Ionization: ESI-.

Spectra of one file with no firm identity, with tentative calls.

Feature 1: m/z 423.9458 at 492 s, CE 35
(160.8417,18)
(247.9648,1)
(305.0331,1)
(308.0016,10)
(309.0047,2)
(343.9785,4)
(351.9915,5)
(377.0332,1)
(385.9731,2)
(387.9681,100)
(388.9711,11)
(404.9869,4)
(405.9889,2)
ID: Reads as inorganic or metal-containing ion.

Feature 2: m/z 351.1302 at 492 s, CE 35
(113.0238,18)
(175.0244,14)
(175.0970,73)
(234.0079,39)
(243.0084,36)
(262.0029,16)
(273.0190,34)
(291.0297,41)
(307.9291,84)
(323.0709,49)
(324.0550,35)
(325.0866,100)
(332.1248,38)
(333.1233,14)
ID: Ion formula probably C14H23O10-. Much of the strong signal is not assigned to this ion.

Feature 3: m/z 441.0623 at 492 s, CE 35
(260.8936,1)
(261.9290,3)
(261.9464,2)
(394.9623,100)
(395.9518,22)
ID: Reads as inorganic or metal-containing ion.

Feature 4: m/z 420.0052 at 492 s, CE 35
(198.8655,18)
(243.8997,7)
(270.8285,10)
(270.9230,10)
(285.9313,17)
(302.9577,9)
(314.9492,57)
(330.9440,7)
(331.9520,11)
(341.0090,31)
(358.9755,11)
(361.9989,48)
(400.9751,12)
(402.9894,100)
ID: Reads as inorganic or metal-containing ion.

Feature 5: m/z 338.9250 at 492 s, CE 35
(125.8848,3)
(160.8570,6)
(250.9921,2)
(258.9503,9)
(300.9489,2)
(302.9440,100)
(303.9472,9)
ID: Reads as inorganic or metal-containing ion.

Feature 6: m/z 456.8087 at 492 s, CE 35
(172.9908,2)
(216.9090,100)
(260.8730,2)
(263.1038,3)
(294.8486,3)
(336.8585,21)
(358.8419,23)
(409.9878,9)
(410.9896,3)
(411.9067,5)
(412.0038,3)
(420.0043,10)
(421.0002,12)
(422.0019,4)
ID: Reads as inorganic or metal-containing ion.

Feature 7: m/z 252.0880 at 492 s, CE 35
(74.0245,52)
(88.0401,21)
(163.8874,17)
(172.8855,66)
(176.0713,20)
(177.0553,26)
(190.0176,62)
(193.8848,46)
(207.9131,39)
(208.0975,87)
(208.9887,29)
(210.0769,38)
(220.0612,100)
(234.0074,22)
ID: Ion formula probably C12H14NO5-.
Assigned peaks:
220.0612: C11H10NO4- (loss of CH4O)
210.0769: C10H12NO4- (loss of C2H2O)
208.0975: C11H14NO3- (loss of CO2)
177.0553: C10H9O3- (loss of C2H5NO2)
176.0713: C10H10NO2- (loss of C2H4O3)
88.0401: C3H6NO2- (loss of C9H8O3)
74.0245: C2H4NO2- (loss of C10H10O3)

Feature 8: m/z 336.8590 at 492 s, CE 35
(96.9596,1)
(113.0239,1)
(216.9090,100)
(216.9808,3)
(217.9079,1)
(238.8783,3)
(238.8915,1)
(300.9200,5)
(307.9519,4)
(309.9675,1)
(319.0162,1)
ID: Reads as inorganic or metal-containing ion.

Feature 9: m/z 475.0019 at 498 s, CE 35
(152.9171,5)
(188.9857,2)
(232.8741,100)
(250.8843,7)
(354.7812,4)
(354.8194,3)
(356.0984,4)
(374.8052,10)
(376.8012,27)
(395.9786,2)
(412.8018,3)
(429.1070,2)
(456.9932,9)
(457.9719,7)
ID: Reads as inorganic or metal-containing ion.

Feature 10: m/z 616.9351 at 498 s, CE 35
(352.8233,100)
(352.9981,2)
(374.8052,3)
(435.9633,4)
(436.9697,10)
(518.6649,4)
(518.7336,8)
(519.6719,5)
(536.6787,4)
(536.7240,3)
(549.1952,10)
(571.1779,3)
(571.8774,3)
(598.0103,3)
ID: Reads as inorganic or metal-containing ion.

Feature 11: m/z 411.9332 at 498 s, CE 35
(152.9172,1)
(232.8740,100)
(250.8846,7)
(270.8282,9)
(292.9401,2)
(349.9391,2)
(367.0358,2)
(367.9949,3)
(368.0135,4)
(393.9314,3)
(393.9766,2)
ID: Reads as inorganic or metal-containing ion.

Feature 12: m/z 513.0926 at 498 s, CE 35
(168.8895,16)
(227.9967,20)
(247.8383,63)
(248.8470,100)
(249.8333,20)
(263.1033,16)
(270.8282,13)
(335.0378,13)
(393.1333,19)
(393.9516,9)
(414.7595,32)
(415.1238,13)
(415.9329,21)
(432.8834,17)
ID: Reads as inorganic or metal-containing ion.

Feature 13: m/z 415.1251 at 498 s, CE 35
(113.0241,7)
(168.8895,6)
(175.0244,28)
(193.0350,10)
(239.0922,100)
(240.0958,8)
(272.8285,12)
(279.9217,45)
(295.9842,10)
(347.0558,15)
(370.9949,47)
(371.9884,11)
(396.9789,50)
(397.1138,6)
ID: Ion formula probably C18H23O11-. Much of the strong signal is not assigned to this ion.

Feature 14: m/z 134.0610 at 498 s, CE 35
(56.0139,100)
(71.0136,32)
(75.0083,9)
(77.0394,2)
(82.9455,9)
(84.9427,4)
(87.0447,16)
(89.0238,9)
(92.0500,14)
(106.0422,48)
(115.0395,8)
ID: Ion formula probably C8H8NO-.
Chance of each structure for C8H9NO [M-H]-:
N-methylbenzamide, CNC(=O)c1ccccc1: 0.12
Acetanilide, CC(=O)Nc1ccccc1: 0.03
other: 0.85
Assigned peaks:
106.0422: C7H6O-•
92.0500: C6H6N- (loss of C2H2O)
56.0139: C2H2NO- (loss of C6H6)

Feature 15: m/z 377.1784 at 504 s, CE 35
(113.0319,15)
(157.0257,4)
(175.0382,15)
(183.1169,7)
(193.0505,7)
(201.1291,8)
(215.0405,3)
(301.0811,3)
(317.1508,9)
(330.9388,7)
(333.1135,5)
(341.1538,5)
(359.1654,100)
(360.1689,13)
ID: Reads as metal adduct ion.

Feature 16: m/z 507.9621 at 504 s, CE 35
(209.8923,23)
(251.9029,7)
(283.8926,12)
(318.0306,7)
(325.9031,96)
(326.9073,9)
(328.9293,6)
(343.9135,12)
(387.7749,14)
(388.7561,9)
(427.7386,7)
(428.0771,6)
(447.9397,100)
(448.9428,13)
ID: Reads as inorganic or metal-containing ion.

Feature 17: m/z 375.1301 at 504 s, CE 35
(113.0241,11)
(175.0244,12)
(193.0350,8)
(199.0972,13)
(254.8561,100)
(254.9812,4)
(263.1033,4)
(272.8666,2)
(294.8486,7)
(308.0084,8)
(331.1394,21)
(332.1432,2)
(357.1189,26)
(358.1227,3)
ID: Ion formula probably C16H23O10-. Much of the strong signal is not assigned to this ion.

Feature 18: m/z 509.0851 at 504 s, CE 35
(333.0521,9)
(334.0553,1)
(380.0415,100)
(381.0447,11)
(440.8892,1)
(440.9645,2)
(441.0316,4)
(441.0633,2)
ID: C19H22N2NaO11S-; most likely C19H24N2O11S as [M+Na-2H]-. No structure assigned. Class: Carboxylic acids and derivatives. This ion alone may not settle the call.
Assigned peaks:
380.0415: C14H15NNaO8S- (loss of C5H7NO3)

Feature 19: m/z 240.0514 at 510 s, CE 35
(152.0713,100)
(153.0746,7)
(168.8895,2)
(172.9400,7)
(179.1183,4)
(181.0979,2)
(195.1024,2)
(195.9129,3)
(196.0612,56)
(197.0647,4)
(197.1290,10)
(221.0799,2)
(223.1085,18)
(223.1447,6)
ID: Ion formula probably C10H10NO6-.
Assigned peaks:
196.0612: C9H10NO4- (loss of CO2)
152.0713: C8H10NO2- (loss of C2O4)

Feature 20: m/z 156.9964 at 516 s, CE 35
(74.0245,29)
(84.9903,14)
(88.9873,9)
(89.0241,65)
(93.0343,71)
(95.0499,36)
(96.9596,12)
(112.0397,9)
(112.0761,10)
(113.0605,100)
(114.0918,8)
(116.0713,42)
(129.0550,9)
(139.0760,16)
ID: Ion formula probably C6H5O3S-. Much of the strong signal is not assigned to this ion.

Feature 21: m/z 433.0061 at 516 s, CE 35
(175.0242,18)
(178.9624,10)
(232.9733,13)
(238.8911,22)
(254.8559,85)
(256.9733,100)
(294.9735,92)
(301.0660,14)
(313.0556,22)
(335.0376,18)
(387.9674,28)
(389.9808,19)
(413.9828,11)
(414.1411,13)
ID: Reads as inorganic or metal-containing ion.

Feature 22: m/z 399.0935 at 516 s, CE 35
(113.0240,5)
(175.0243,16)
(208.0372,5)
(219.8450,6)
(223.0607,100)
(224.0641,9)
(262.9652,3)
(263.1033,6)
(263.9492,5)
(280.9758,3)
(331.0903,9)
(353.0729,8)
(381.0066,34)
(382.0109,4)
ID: C17H19O11-; most likely C17H20O11 as [M-H]-. No structure assigned.
Chance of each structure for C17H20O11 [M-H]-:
Sinapic acid glucuronide, COc1cc(C=CC(=O)O)cc(OC)c1OC1OC(C(=O)O)C(O)C(O)C1O: 0.08
O=C1CCC(Cc2cc(O)c(OC3OC(C(=O)O)C(O)C(O)C3O)c(O)c2)O1: 0.08
other: 0.84
Assigned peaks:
223.0607: C11H11O5- (loss of C6H8O6)
175.0243: C6H7O6-
113.0240: C5H5O3-

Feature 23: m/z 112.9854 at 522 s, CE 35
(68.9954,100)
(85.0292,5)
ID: Likely Trifluoroacetic acid, O=C(O)C(F)(F)F (C2HF3O2, [M-H]-). Class: Carboxylic acids and derivatives.
Chance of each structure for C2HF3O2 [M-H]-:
Trifluoroacetic acid, O=C(O)C(F)(F)F: 0.82
other: 0.18
Assigned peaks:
68.9954: CF3- (loss of CO2)

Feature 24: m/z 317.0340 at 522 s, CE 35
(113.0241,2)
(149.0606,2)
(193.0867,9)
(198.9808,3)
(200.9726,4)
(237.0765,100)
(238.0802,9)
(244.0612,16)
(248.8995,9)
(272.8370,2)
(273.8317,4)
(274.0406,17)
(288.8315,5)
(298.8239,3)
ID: C12H13O8S-; most likely C12H14O8S as [M-H]-. No structure assigned.
Assigned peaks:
237.0765: C12H13O5- (loss of SO3)
193.0867: C11H13O3- (loss of CO5S)

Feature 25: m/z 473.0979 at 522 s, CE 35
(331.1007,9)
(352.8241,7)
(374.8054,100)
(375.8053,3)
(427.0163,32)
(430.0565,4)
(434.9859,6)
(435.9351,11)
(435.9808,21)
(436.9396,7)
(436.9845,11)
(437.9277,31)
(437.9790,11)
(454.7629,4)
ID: Reads as inorganic or metal-containing ion.

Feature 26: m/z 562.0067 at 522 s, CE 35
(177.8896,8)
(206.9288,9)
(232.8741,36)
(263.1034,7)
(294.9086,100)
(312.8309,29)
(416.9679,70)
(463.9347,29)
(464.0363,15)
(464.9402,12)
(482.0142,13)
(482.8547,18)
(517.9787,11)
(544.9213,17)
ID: Reads as inorganic or metal-containing ion.

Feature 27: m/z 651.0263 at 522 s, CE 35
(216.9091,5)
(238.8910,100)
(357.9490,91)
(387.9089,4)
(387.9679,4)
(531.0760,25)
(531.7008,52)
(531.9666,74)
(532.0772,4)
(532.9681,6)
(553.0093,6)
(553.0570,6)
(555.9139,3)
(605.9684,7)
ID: Reads as inorganic or metal-containing ion.

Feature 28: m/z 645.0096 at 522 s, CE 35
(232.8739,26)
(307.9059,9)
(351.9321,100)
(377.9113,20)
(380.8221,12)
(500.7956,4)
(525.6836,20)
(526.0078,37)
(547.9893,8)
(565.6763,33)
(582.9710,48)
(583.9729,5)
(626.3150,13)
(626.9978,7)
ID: Reads as inorganic or metal-containing ion.

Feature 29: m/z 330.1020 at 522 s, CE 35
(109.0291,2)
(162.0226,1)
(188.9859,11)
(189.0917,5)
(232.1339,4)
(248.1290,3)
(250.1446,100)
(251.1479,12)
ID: C14H20NO6S-; most likely C14H21NO6S as [M-H]-. No structure assigned.
Assigned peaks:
250.1446: C14H20NO3- (loss of SO3)
232.1339: C14H18NO2- (loss of H2O4S)
189.0917: C12H13O2- (loss of C2H7NO4S)
188.9859: C6H5O5S- (loss of C8H15NO)
